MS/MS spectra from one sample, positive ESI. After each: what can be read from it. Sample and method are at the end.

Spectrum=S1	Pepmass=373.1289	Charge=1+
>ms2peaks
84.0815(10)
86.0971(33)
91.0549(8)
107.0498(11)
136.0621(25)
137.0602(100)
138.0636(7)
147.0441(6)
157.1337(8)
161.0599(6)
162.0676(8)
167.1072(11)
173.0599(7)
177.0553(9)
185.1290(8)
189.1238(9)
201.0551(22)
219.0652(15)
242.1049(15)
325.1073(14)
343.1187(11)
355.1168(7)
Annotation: Precursor loses CH2O to 343.1187. Small ions: 136.0621 C5H6N5+, 107.0498 C7H7O+, 91.0549 C7H7+, 86.0971 C5H12N+, 84.0815 C5H10N+. tR 7.2 min.

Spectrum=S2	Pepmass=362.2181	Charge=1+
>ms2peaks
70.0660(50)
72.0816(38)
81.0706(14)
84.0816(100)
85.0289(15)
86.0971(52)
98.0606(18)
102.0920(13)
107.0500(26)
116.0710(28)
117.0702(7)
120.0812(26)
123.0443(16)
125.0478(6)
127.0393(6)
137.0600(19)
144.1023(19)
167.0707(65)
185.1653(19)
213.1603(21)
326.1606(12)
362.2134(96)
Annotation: Candidate ion formulas, none certain: C17H32NO7+, score 0.72. Assuming C17H32NO7+: fragment formulas: 167.0707 C9H11O3+, 137.0600 C8H9O2+, 127.0393 C6H7O3+, 123.0443 C7H7O2+, 117.0702 C9H9+, 107.0500 C7H7O+, 85.0289 C4H5O2+, 81.0706 C6H9+. tR 7.2 min.

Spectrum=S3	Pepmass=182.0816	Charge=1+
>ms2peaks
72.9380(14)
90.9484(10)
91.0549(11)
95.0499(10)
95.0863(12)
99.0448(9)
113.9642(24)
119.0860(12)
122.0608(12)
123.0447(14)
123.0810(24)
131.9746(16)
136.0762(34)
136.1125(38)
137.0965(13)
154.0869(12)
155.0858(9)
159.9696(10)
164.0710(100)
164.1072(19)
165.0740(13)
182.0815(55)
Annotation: Likely formula C9H11NO3 ([M+H]+, ion C9H12NO3+). tR 7.2 min.
Assigned peaks: 91.0549 C7H7+ (loss of C2H5NO3); 95.0499 C6H7O+ (loss of C3H5NO2); 95.0863 C7H11+ (loss of C2HNO3); 99.0448 C5H7O2+ (loss of C4H5NO); 122.0608 C7H8NO+ (loss of C2H4O2); 123.0447 C7H7O2+ (loss of C2H5NO); 123.0810 C8H11O+ (loss of CHNO2); 136.0762 C8H10NO+ (loss of CH2O2); 154.0869 C8H12NO2+ (loss of CO); 164.0710 C9H10NO2+ (loss of H2O); 182.0815 precursor

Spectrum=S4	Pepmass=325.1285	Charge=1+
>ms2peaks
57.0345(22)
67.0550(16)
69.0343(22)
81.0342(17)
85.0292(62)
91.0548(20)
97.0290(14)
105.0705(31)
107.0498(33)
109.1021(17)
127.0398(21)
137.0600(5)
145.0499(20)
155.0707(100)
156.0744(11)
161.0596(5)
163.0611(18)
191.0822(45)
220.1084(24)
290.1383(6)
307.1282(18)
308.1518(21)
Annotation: Small ions: 163.0611 C6H11O5+, 155.0707 C8H11O3+, 145.0499 C6H9O4+, 127.0398 C6H7O3+, 109.1021 C8H13+, 107.0498 C7H7O+, 105.0705 C8H9+, 97.0290 C5H5O2+, 91.0548 C7H7+, 85.0292 C4H5O2+, 81.0342 C5H5O+, 67.0550 C5H7+. tR 7.2 min.

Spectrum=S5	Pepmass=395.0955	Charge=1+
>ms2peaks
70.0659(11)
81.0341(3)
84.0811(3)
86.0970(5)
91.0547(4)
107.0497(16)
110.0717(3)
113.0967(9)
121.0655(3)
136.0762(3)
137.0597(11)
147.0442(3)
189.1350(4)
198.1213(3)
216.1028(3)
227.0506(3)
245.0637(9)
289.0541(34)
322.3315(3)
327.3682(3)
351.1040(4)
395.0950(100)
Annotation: Small ions: 136.0762 C8H10NO+, 121.0655 C8H9O+, 113.0967 C7H13O+, 110.0717 C5H8N3+, 107.0497 C7H7O+, 91.0547 C7H7+, 86.0970 C5H12N+, 84.0811 C5H10N+, 81.0341 C5H5O+, 70.0659 C4H8N+. tR 7.3 min.

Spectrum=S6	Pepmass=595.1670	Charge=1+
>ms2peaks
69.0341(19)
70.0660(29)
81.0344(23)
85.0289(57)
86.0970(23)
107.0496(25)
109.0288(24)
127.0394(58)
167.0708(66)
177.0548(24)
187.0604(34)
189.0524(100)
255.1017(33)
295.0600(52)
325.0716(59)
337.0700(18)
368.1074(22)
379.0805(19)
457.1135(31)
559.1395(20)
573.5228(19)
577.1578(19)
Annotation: Precursor loses H2O to 577.1578. Small ions: 127.0394 C6H7O3+, 109.0288 C6H5O2+, 107.0496 C7H7O+, 86.0970 C5H12N+, 85.0289 C4H5O2+, 69.0341 C4H5O+. tR 7.3 min.

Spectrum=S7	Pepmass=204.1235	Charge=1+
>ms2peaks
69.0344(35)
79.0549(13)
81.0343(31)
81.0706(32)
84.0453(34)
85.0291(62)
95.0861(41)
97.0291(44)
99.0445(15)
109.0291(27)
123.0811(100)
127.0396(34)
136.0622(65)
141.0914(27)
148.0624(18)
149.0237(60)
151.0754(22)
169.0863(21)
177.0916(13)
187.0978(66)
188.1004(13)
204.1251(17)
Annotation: Tentative composition C9H18NO4+. tR 7.4 min.
Assigned peaks: 69.0344 C4H5O+ (loss of C5H13NO3); 79.0549 C6H7+ (loss of C3H11NO4); 81.0343 C5H5O+ (loss of C4H13NO3); 81.0706 C6H9+ (loss of C3H9NO4); 85.0291 C4H5O2+ (loss of C5H13NO2); 95.0861 C7H11+ (loss of C2H7NO4); 97.0291 C5H5O2+ (loss of C4H13NO2); 99.0445 C5H7O2+ (loss of C4H11NO2); 109.0291 C6H5O2+ (loss of C3H13NO2); 123.0811 C8H11O+ (loss of CH7NO3); 127.0396 C6H7O3+ (loss of C3H11NO); 141.0914 C8H13O2+ (loss of CH5NO2); 151.0754 C9H11O2+ (loss of 2 H2O + NH3); 169.0863 C9H13O3+ (loss of H2O + NH3); 187.0978 C9H15O4+ (loss of NH3); 204.1251 precursor

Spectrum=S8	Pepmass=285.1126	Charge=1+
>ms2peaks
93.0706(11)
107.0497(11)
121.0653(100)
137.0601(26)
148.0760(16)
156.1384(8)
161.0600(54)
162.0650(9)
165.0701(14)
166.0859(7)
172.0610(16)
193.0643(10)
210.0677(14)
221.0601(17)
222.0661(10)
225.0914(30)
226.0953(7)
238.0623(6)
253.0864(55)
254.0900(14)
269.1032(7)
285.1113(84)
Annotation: Precursor loses CH4O to 253.0864, C2H4O2 to 225.0914. Small ions: 148.0760 C9H10NO+, 121.0653 C8H9O+, 107.0497 C7H7O+, 93.0706 C7H9+. tR 7.4 min.

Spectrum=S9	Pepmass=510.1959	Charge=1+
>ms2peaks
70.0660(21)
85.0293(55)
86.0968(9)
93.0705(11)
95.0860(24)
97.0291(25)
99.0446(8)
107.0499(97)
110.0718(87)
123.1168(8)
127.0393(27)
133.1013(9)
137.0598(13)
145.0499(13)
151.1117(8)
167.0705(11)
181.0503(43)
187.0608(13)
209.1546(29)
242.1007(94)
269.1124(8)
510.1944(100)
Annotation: Tentative composition C22H33NNaO11+. Another ion of the same compound would help confirm this. tR 7.4 min.
Assigned peaks: 70.0660 C4H8N+; 85.0293 C4H5O2+; 86.0968 C5H12N+; 93.0705 C7H9+; 95.0860 C7H11+; 97.0291 C5H5O2+; 99.0446 C5H7O2+; 107.0499 C7H7O+; 123.1168 C9H15+; 127.0393 C6H7O3+; 133.1013 C10H13+; 137.0598 C8H9O2+; 145.0499 C6H9O4+; 151.1117 C10H15O+; 167.0705 C9H11O3+; 181.0503 C9H9O4+; 187.0608 C8H11O5+; 209.1546 C13H21O2+; 242.1007 C9H17NNaO5+; 510.1944 precursor

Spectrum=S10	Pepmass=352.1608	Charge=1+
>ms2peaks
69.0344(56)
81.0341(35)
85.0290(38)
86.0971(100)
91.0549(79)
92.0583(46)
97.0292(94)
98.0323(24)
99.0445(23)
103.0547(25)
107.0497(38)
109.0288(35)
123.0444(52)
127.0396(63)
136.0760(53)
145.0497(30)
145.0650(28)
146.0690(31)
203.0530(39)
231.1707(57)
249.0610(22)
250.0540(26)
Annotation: Tentative composition C14H26NO9+. tR 7.4 min.
Possible structures for C14H25NO9 [M+H]+ (probability): COC1OC(COC(=O)CNC(=O)OC(C)(C)C)C(O)C(O)C1O (18%); none of these (82%)
Assigned peaks: 69.0344 C4H5O+; 81.0341 C5H5O+; 85.0290 C4H5O2+; 86.0971 C5H12N+; 91.0549 C7H7+; 97.0292 C5H5O2+; 99.0445 C5H7O2+; 103.0547 C8H7+; 107.0497 C7H7O+; 109.0288 C6H5O2+; 123.0444 C7H7O2+; 127.0396 C6H7O3+; 136.0760 C8H10NO+; 145.0497 C6H9O4+; 145.0650 C10H9O+; 249.0610 C9H13O8+ (loss of C5H13NO)

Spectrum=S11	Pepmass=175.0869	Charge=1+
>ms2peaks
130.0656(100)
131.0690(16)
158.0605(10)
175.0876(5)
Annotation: Tentatively indole-3-acetamide, NC(=O)Cc1c[nH]c2ccccc12 (C10H10N2O, [M+H]+). tR 7.4 min.
Possible structures for C10H10N2O [M+H]+ (probability): indole-3-acetamide, NC(=O)Cc1c[nH]c2ccccc12 (62%); N-(1H-indol-3-ylmethyl)formamide, O=CNCc1c[nH]c2ccccc12 (6%); none of these (32%)
Assigned peaks: 130.0656 C9H8N+ (loss of CH3NO); 158.0605 C10H8NO+ (loss of NH3); 175.0876 precursor

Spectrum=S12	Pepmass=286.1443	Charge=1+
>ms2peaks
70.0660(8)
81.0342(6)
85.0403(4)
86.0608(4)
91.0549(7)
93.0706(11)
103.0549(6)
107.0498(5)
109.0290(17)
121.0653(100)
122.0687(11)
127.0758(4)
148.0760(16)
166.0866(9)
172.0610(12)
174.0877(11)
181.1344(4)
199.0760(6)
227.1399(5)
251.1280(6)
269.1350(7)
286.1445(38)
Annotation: Likely formula C17H19NO3 ([M+H]+, ion C17H20NO3+). tR 7.4 min.
Assigned peaks: 70.0660 C4H8N+; 81.0342 C5H5O+; 91.0549 C7H7+ (loss of C10H13NO3); 93.0706 C7H9+ (loss of C10H11NO3); 103.0549 C8H7+ (loss of C9H13NO3); 107.0498 C7H7O+ (loss of C10H13NO2); 109.0290 C6H5O2+ (loss of C11H15NO); 121.0653 C8H9O+ (loss of C9H11NO2); 127.0758 C7H11O2+ (loss of C10H9NO); 148.0760 C9H10NO+ (loss of C8H10O2); 166.0866 C9H12NO2+ (loss of C8H8O); 199.0760 C13H11O2+ (loss of C4H9NO); 286.1445 precursor

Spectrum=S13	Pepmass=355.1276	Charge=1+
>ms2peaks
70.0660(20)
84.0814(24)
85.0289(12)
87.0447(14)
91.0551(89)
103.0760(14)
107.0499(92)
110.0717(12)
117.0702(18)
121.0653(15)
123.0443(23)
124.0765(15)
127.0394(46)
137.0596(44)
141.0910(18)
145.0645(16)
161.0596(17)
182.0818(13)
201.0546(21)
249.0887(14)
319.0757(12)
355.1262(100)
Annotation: Small ions: 127.0394 C6H7O3+, 124.0765 C7H10NO+, 123.0443 C7H7O2+, 121.0653 C8H9O+, 117.0702 C9H9+, 110.0717 C5H8N3+, 107.0499 C7H7O+, 103.0760 C5H11O2+, 91.0551 C7H7+, 87.0447 C4H7O2+, 85.0289 C4H5O2+, 84.0814 C5H10N+. tR 7.4 min.

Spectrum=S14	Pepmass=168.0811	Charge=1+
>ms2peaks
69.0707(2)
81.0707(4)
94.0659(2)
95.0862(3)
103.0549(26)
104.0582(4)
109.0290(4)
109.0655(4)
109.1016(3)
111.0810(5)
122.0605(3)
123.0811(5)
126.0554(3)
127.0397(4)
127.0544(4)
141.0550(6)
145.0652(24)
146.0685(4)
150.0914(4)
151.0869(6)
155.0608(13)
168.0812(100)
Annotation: Small ions: 94.0659 C6H8N+. tR 7.5 min.

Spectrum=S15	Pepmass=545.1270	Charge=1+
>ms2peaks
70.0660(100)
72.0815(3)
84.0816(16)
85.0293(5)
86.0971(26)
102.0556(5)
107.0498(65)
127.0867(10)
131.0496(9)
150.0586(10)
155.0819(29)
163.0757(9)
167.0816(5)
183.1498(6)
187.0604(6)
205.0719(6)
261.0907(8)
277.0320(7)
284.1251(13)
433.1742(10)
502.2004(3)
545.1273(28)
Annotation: Small ions: 155.0819 C7H11N2O2+, 107.0498 C7H7O+, 102.0556 C4H8NO2+, 86.0971 C5H12N+, 85.0293 C4H5O2+, 84.0816 C5H10N+. tR 7.5 min.

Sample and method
Species: Cyrtopodium glutiniferum
Acquired on: Q Exactive Plus
Preparation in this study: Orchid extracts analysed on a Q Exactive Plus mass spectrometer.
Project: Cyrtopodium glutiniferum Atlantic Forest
